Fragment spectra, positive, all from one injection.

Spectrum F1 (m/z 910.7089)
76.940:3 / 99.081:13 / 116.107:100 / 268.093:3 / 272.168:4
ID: Small ions: 116.107 C6H14NO+, 99.081 C6H11O+. The spectrum may be mixed. RT 878 s. Energy setting: 40.

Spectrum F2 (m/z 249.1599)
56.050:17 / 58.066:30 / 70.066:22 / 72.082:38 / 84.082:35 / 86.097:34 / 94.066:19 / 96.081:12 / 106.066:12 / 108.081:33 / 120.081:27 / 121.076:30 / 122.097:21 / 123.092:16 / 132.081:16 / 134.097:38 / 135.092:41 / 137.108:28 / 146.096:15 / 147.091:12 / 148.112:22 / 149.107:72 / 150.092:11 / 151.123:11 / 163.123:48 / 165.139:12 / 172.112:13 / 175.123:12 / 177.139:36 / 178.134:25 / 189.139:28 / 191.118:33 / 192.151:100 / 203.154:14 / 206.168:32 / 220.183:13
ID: Small ions: 172.112 C12H14N+, 150.092 C9H12NO+, 137.108 C8H13N2+, 132.081 C9H10N+, 123.092 C7H11N2+, 121.076 C7H9N2+, 108.081 C7H10N+, 106.066 C7H8N+, 96.081 C6H10N+, 94.066 C6H8N+, 86.097 C5H12N+, 84.082 C5H10N+, 72.082 C4H10N+, 70.066 C4H8N+. Often a marker: 86.097 (leucine or isoleucine immonium), 84.082 (lysine or pipecolate immonium), 70.066 (proline immonium); isomers are possible. The spectrum may be mixed. RT 862 s. Energy setting: 40.

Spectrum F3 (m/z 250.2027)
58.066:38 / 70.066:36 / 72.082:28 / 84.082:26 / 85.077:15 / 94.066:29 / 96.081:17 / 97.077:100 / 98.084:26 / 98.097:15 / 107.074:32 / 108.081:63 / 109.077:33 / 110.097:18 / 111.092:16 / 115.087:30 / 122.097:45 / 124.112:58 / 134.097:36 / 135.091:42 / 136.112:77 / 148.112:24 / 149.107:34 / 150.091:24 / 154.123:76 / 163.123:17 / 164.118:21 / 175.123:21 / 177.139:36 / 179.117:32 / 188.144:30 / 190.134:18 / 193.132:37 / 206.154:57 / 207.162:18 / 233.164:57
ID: Small ions: 111.092 C6H11N2+, 109.077 C6H9N2+, 97.077 C5H9N2+, 85.077 C4H9N2+, 72.082 C4H10N+. The spectrum may be mixed. RT 872 s. Energy setting: 40.

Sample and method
Species: Mus musculus
Mass spectrometer: Thermo Q Exactive Plus Orbitrap
Method: positive ion mode, reversed phase C18
Material: heart
Treatment: sham surgery (control)
Genotype: Fgf21 floxed control (wild type)
Time: 8 weeks post-surgery
Sample metadata: surgery: Sham
Project: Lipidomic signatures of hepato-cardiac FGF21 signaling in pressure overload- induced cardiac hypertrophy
